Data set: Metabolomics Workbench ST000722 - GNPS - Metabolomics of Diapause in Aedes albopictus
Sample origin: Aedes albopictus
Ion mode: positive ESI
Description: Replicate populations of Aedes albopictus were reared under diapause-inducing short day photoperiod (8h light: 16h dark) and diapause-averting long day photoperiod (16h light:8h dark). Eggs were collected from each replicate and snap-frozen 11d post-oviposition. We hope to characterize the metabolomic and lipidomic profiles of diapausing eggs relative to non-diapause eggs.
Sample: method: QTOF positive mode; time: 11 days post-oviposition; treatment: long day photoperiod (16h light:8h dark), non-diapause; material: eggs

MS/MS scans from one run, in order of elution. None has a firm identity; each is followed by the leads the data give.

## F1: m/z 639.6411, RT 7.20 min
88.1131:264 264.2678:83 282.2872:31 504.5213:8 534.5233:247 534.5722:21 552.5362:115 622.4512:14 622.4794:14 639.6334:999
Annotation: Low-mass fragments fit 88.1131 C5H14N+. Candidate ion formulas, none certain: C40H83N2O3+ 0.32. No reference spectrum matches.

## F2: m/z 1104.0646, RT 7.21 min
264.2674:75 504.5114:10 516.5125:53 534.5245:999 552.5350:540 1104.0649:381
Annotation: Tentative composition C70H139N2O6+. Some main peaks are unassigned, so the spectrum may be mixed.

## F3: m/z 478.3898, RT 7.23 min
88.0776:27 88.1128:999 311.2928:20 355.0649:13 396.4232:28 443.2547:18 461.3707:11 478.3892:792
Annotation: Tentative composition C29H52NO4+. Confidence 0.87.
Peak assignments: 88.1128: C5H14N+ | 478.3892: precursor

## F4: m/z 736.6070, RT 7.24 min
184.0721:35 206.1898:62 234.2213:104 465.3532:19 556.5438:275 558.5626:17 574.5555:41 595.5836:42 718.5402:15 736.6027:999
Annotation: Tentative composition C44H82NO7+. Confidence 0.88.
Peak assignments: 184.0721: C9H12O4+• | 206.1898: C14H24N+ | 234.2213: C16H28N+ | 556.5438: C38H70NO+ (loss of C6H12O6) | 558.5626: C38H72NO+ (loss of C6H10O6) | 574.5555: C38H72NO2+ (loss of C6H10O5) | 595.5836: C42H75O+ (loss of C2H7NO6) | 736.6027: precursor

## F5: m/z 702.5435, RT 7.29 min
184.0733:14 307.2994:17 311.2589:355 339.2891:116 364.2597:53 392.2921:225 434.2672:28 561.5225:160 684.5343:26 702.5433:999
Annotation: A weak lead: PE O-34:2, C39H76NO7P, [M+H]+. Confidence 0.51.
Peak assignments: 307.2994: C21H39O+ | 311.2589: C19H35O3+ | 339.2891: C21H39O3+ | 364.2597: C18H39NO4P+ | 392.2921: C20H43NO4P+ | 434.2672: C21H41NO6P+ | 561.5225: C37H69O3+ (loss of C2H8NO4P) | 684.5343: C39H75NO6P+ (loss of H2O) | 702.5433: precursor

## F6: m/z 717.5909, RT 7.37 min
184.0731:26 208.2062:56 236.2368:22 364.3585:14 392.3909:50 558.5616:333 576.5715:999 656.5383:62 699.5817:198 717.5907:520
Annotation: Probably PE-Cer 38:1;O2, C40H81N2O6P, as [M+H]+. Confidence 0.80.
Peak assignments: 208.2062: C14H26N+ | 392.3909: C26H50NO+ | 558.5616: C38H72NO+ (loss of C2H10NO5P) | 576.5715: C38H74NO2+ (loss of C2H8NO4P) | 656.5383: C38H75NO5P+ (loss of C2H7NO) | 699.5817: C40H80N2O5P+ (loss of H2O) | 717.5907: precursor

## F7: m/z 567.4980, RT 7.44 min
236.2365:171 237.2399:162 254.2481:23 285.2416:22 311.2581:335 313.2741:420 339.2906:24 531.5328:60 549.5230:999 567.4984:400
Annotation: Composition C35H67O5+; not identified further. Some main peaks are unassigned, so the spectrum may be mixed.

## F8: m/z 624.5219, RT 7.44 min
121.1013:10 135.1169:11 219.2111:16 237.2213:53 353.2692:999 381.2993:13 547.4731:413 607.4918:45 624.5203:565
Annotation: Tentative composition C37H70NO6+.
Peak assignments: 237.2213: C16H29O+ | 353.2692: C21H37O4+ | 547.4731: C35H63O4+ (loss of C2H7NO2) | 607.4918: C37H67O6+ (loss of NH3) | 624.5203: precursor

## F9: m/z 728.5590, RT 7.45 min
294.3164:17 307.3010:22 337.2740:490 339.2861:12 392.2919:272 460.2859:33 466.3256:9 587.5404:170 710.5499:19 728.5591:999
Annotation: A weak lead: PE O-36:3, C41H78NO7P, [M+H]+. Confidence 0.52.
Peak assignments: 307.3010: C21H39O+ | 337.2740: C21H37O3+ | 587.5404: C39H71O3+ (loss of C2H8NO4P) | 728.5591: precursor

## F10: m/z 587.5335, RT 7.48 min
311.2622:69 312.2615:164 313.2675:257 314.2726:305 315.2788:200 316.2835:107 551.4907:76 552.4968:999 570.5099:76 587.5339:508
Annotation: Precursor loses H2O + NH3 to 552.4968. Candidate ion formulas, none certain: C34H71N2O5+ 0.59. Top candidate: [M+NH4]+ of C34H67NO5. Under C34H71N2O5+: assigned ions: 570.5099 C34H68NO5+, 552.4968 C34H66NO4+, 316.2835 C18H38NO3+, 315.2788 C21H35N2+. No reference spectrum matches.

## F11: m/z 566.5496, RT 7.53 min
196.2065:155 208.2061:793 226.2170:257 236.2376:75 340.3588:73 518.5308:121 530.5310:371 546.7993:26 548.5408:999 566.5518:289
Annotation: A weak lead: Cer 36:1;O2, C36H71NO3, [M+H]+. Confidence 0.63.
Peak assignments: 196.2065: C13H26N+ | 208.2061: C14H26N+ | 226.2170: C14H28NO+ | 236.2376: C16H30N+ | 340.3588: C22H46NO+ | 518.5308: C35H68NO+ (loss of CH4O2) | 530.5310: C36H68NO+ (loss of 2 H2O) | 548.5408: C36H70NO2+ (loss of H2O) | 566.5518: precursor

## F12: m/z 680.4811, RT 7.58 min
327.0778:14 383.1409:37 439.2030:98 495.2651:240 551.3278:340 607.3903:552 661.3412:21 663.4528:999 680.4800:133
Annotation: Likely Tris(2,4-di-tert-butylphenyl)phosphate, CC(C)(C)c1ccc(OP(=O)(Oc2ccc(C(C)(C)C)cc2C(C)(C)C)Oc2ccc(C(C)(C)C)cc2C(C)(C)C)c(C(C)(C)C)c1 (C42H63O4P, [M+NH4]+). Class: Organic phosphoric acids and derivatives. Confidence 0.73.
Candidates for C42H63O4P [M+NH4]+, with the chance of each: 0.73 Tris(2,4-di-tert-butylphenyl)phosphate, CC(C)(C)c1ccc(OP(=O)(Oc2ccc(C(C)(C)C)cc2C(C)(C)C)Oc2ccc(C(C)(C)C)cc2C(C)(C)C)c(C(C)(C)C)c1 | 0.04 tris(3,5-ditert-butylphenyl) phosphate, CC(C)(C)c1cc(OP(=O)(Oc2cc(C(C)(C)C)cc(C(C)(C)C)c2)Oc2cc(C(C)(C)C)cc(C(C)(C)C)c2)cc(C(C)(C)C)c1 | 0.23 something else
Peak assignments: 439.2030: C26H32O4P+ | 495.2651: C30H40O4P+ (loss of C12H27N) | 551.3278: C34H48O4P+ (loss of C8H19N) | 607.3903: C38H56O4P+ (loss of C4H11N) | 663.4528: C42H64O4P+ (loss of NH3) | 680.4800: precursor

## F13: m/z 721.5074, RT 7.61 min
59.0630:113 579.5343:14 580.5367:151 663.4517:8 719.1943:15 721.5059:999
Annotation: Tentative composition C44H70N2O4P+. Another ion of the same compound would help confirm this.

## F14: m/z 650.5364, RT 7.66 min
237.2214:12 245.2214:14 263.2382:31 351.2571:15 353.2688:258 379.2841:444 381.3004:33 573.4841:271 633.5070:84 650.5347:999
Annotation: Tentative composition C39H72NO6+.
Peak assignments: 263.2382: C18H31O+ | 353.2688: C21H37O4+ | 379.2841: C23H39O4+ | 381.3004: C23H41O4+ | 573.4841: C37H65O4+ (loss of C2H7NO2) | 633.5070: C39H69O6+ (loss of NH3) | 650.5347: precursor

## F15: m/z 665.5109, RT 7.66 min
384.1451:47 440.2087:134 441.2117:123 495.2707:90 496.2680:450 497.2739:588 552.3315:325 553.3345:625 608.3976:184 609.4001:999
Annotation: Composition C41H70NaO5+; not identified further. Another ion of the same compound would help confirm this.

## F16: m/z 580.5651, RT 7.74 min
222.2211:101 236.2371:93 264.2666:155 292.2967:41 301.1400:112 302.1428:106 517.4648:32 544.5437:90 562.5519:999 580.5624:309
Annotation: C37H74NO3+; most likely C37H73NO3 as [M+H]+. No structure assigned. This scan alone may not settle the call. Confidence 0.76.
Peak assignments: 222.2211: C15H28N+ | 236.2371: C16H30N+ | 264.2666: C18H34N+ | 544.5437: C37H70NO+ (loss of 2 H2O) | 562.5519: C37H72NO2+ (loss of H2O) | 580.5624: precursor

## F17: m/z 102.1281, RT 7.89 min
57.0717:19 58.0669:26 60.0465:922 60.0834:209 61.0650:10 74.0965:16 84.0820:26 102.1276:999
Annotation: Tentative composition C6H16N+.

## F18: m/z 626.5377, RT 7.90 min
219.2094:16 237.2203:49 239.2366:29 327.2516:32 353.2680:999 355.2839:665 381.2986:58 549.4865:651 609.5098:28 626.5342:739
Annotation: Tentative composition C37H72NO6+.
Peak assignments: 237.2203: C16H29O+ | 353.2680: C21H37O4+ | 355.2839: C21H39O4+ | 381.2986: C23H41O4+ | 549.4865: C35H65O4+ (loss of C2H7NO2) | 626.5342: precursor

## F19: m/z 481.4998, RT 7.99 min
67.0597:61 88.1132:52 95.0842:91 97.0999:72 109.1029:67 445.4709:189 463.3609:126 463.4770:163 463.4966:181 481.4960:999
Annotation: Tentative composition C32H65O2+. This scan alone may not settle the call.

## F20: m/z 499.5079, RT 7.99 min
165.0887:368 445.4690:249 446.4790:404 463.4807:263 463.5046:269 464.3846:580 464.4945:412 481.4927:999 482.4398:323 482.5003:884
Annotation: Tentative composition C32H67O3+. Another ion of the same compound would help confirm this.

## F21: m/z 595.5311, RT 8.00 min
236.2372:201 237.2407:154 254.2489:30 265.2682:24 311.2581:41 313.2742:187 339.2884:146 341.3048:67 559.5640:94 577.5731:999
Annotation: Tentative composition C37H71O5+. Some main peaks are unassigned, so the spectrum may be mixed.

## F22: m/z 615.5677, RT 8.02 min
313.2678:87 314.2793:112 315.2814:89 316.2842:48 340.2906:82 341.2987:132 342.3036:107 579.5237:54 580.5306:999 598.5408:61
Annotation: Precursor loses H2O + NH3 to 580.5306. Candidate ion formulas, none certain: C36H75N2O5+ 0.73. Top candidate: [M+NH4]+ of C36H71NO5. Under C36H75N2O5+: peaks explained: 598.5408 C36H72NO5+, 580.5306 C36H70NO4+, 316.2842 C18H38NO3+, 315.2814 C21H35N2+. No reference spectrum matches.

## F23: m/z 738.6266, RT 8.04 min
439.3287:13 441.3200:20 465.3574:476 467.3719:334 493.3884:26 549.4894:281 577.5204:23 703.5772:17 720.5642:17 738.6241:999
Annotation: [M+NH4]+ of C44H80O7; a weak lead is CCCCCC=CCC=CCCCCCCCC(=O)OCC(CO)COC(=O)CCCC(=O)OC(CCCCCCCC)CCCCCCCC or something close to it. Confidence 0.51.
Peak assignments: 441.3200: C25H45O6+ | 465.3574: C28H49O5+ | 467.3719: C28H51O5+ | 493.3884: C30H53O5+ | 549.4894: C35H65O4+ (loss of C9H19NO3) | 577.5204: C37H69O4+ (loss of C7H15NO3) | 738.6241: precursor

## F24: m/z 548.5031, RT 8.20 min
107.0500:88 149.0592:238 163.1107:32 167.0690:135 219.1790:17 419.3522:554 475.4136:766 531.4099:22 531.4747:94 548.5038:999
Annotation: [M+NH4]+ of C35H62O3; probably Irganox 1076, CCCCCCCCCCCCCCCCCCOC(=O)CCc1cc(C(C)(C)C)c(O)c(C(C)(C)C)c1 or a near isomer. Class: Fatty Acyls. Confidence 0.77.
Candidates for C35H62O3 [M+NH4]+, with the chance of each: 0.77 Irganox 1076, CCCCCCCCCCCCCCCCCCOC(=O)CCc1cc(C(C)(C)C)c(O)c(C(C)(C)C)c1 | 0.03 octadecyl 3-(2,3-ditert-butyl-4-hydroxyphenyl)propanoate, CCCCCCCCCCCCCCCCCCOC(=O)CCc1ccc(O)c(C(C)(C)C)c1C(C)(C)C | 0.20 something else
Peak assignments: 107.0500: C7H7O+ | 149.0592: C9H9O2+ | 163.1107: C11H15O+ | 419.3522: C27H47O3+ (loss of C8H19N) | 475.4136: C31H55O3+ (loss of C4H11N) | 531.4747: C35H63O3+ (loss of NH3) | 548.5038: precursor

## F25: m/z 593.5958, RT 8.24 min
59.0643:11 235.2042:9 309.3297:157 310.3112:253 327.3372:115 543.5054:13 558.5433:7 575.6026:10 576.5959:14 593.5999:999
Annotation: [M+H]+ of C38H76N2O2; probably CCCCCCCCCCCCCCCCCC(=O)NCCNC(=O)CCCCCCCCCCCCCCCCC or a near isomer. Class: Fatty Acyls. Confidence 0.74.
Candidates for C38H76N2O2 [M+H]+, with the chance of each: 0.74 CCCCCCCCCCCCCCCCCC(=O)NCCNC(=O)CCCCCCCCCCCCCCCCC | 0.26 something else
Peak assignments: 310.3112: C20H40NO+ | 327.3372: C20H43N2O+ | 593.5999: precursor

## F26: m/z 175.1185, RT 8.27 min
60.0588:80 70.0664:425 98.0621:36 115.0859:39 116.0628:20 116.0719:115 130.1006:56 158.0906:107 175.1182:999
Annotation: Composition C6H15N4O2+; not identified further. This scan alone may not settle the call.

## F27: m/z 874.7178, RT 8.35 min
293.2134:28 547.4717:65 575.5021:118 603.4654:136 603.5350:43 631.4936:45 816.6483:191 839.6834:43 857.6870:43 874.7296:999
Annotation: Precursor loses NH3 to 857.6870, H2O + NH3 to 839.6834. Formula: undetermined. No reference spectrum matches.

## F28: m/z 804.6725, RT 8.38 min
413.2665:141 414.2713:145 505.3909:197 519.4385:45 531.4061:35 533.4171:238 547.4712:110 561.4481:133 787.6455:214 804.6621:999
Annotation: Tentative composition C49H90NO7+.
Peak assignments: 413.2665: C26H37O4+ | 505.3909: C31H53O5+ | 519.4385: C33H59O4+ | 531.4061: C33H55O5+ | 533.4171: C33H57O5+ | 547.4712: C35H63O4+ | 561.4481: C35H61O5+ | 787.6455: C49H87O7+ (loss of NH3) | 804.6621: precursor

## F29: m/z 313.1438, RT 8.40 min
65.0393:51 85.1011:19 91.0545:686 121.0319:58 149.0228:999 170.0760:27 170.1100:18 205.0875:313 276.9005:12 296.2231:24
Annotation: [M+H]+ of C19H20O4; probably Benzyl butyl phthalate, CCCCOC(=O)c1ccccc1C(=O)OCc1ccccc1 or a near isomer. Class: Benzene and substituted derivatives. Confidence 0.81.
Candidates for C19H20O4 [M+H]+, with the chance of each: 0.45 Benzyl butyl phthalate, CCCCOC(=O)c1ccccc1C(=O)OCc1ccccc1 | 0.55 something else
Peak assignments: 65.0393: C5H5+ | 91.0545: C7H7+ | 149.0228: C8H5O3+ (loss of C11H16O)

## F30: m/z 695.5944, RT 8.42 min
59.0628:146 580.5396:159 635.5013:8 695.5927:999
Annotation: Tentative composition C41H79N2O6+. Another ion of the same compound would help confirm this. Confidence 0.63.

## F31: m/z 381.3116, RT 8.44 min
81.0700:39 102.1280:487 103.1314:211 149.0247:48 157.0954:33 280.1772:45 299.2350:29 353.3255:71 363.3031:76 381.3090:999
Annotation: Tentative composition C22H41N2O3+. This spectrum alone may not be enough to confirm it. Confidence 0.57.
Peak assignments: 81.0700: C6H9+ | 102.1280: C6H16N+ | 363.3031: C22H39N2O2+ (loss of H2O) | 381.3090: precursor

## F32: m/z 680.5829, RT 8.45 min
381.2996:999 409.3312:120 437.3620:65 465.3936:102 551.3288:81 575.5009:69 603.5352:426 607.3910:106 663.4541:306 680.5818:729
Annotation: Tentative composition C41H78NO6+.
Peak assignments: 381.2996: C23H41O4+ | 409.3312: C25H45O4+ | 437.3620: C27H49O4+ | 465.3936: C29H53O4+ | 575.5009: C37H67O4+ (loss of C4H11NO2) | 603.5352: C39H71O4+ (loss of C2H7NO2) | 680.5818: precursor

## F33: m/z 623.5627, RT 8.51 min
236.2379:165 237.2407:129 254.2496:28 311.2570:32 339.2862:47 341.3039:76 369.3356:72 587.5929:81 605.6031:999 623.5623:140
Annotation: Composition C39H75O5+; not identified further. Some main peaks are unassigned, so the spectrum may be mixed.

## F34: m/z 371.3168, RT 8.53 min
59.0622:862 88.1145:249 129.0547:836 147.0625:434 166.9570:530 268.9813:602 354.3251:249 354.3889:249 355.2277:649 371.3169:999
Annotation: Tentative composition C22H43O4+. This scan alone may not settle the call.
